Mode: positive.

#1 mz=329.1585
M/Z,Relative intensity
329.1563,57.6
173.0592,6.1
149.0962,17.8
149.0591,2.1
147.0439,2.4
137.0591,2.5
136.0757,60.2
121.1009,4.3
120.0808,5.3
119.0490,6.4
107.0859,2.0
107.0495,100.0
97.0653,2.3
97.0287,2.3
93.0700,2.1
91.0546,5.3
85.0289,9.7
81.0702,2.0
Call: Precursor loses C6H12O6 to 149.0962. Low-mass fragments fit 149.0962 C10H13O+, 136.0757 C8H10NO+, 120.0808 C8H10N+, 119.0490 C8H7O+, 107.0495 C7H7O+, 91.0546 C7H7+, 85.0289 C4H5O2+. Commonly read as 136.0757 (tyrosine immonium), though other structures fit. No confident formula. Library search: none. Collision energy 27.5.

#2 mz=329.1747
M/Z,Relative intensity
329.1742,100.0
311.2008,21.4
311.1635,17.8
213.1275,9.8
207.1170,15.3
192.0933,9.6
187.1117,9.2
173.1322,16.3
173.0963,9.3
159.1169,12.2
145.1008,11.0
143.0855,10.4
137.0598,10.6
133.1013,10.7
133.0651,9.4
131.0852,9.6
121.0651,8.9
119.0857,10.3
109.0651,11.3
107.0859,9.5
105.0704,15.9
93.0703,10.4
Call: The ion is C20H25O4+. Collision energy 27.5.
Peak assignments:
329.1742 precursor
311.1635 C20H23O3+
213.1275 C15H17O+
207.1170 C16H15+
192.0933 C15H12+•
187.1117 C13H15O+
173.1322 C13H17+
173.0963 C12H13O+
159.1169 C12H15+
145.1008 C11H13+
143.0855 C11H11+
137.0598 C8H9O2+
133.1013 C10H13+
133.0651 C9H9O+
131.0852 C10H11+
121.0651 C8H9O+
119.0857 C9H11+
109.0651 C7H9O+
107.0859 C8H11+
105.0704 C8H9+
93.0703 C7H9+

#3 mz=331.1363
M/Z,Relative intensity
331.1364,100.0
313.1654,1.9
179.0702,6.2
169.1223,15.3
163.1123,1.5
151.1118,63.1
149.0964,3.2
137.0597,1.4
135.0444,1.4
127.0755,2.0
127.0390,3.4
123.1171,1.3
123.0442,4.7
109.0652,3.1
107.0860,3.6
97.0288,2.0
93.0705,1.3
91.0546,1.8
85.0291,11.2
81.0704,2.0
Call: Tentative formulas, best first: C19H23O3S+ 0.75; C13H24NaO8+ 0.20. If C19H23O3S+: fragment formulas: 179.0702 C10H11O3+, 169.1223 C10H17O2+, 151.1118 C10H15O+, 149.0964 C10H13O+, 127.0390 C6H7O3+, 123.0442 C7H7O2+, 109.0652 C7H9O+, 107.0860 C8H11+, 85.0291 C4H5O2+. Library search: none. Collision energy 27.5.

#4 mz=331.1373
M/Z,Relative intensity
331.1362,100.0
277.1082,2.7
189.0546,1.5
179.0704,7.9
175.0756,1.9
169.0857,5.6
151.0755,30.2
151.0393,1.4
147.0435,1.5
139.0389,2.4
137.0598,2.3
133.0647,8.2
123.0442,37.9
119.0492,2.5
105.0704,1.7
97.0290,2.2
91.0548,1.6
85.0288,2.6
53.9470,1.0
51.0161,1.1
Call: Precursor loses C6H10O5 to 169.0857. Low-mass fragments fit 151.0755 C9H11O2+, 139.0389 C7H7O3+, 137.0598 C8H9O2+, 123.0442 C7H7O2+, 97.0290 C5H5O2+, 85.0288 C4H5O2+. Tentative formulas, best first: C19H23O3S+ 0.13; C13H24NaO8+ 0.10. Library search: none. Collision energy 27.5.

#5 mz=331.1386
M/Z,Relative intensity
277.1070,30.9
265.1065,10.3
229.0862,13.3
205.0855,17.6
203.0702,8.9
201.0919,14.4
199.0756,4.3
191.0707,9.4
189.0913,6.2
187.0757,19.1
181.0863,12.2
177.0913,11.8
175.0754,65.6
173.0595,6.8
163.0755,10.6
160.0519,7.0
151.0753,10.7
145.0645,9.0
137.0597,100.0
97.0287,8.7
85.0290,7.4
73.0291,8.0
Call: Likely formula C15H22O8 ([M+H]+, ion C15H23O8+). Collision energy 27.5.
Peak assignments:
277.1070 C15H17O5+
265.1065 C14H17O5+
229.0862 C14H13O3+
205.0855 C12H13O3+
203.0702 C12H11O3+
201.0919 C13H13O2+
199.0756 C13H11O2+
189.0913 C12H13O2+
187.0757 C12H11O2+
181.0863 C10H13O3+
177.0913 C11H13O2+
175.0754 C11H11O2+
173.0595 C11H9O2+
163.0755 C10H11O2+
151.0753 C9H11O2+
145.0645 C10H9O+
137.0597 C8H9O2+
97.0287 C5H5O2+
85.0290 C4H5O2+
73.0291 C3H5O2+

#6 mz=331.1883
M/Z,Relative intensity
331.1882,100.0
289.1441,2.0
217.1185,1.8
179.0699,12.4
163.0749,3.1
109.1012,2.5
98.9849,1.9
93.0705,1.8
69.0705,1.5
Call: Tentative composition C18H28NaO4+. Collision energy 27.5.
Peak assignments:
331.1882 precursor
179.0699 C10H11O3+
163.0749 C10H11O2+
109.1012 C8H13+
93.0705 C7H9+
69.0705 C5H9+

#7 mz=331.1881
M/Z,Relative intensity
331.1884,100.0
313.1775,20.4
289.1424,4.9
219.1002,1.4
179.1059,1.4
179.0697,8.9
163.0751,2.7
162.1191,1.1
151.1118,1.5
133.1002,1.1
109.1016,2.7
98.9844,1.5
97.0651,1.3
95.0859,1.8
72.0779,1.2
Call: Likely formula C18H28O4 ([M+Na]+, ion C18H28NaO4+). Collision energy 27.5.
Peak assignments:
331.1884 precursor
313.1775 C18H26NaO3+
219.1002 C11H16NaO3+
179.1059 C11H15O2+
179.0697 C10H11O3+
163.0751 C10H11O2+
151.1118 C10H15O+
109.1016 C8H13+
97.0651 C6H9O+
95.0859 C7H11+

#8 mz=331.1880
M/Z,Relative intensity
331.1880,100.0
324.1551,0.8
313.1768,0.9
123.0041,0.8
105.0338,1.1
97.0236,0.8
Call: The ion is C18H28NaO4+. Collision energy 27.5.

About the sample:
Organism listed for the study: Taxus wallichiana var. chinensis
Mass spectrometer: Q Exactive
Title: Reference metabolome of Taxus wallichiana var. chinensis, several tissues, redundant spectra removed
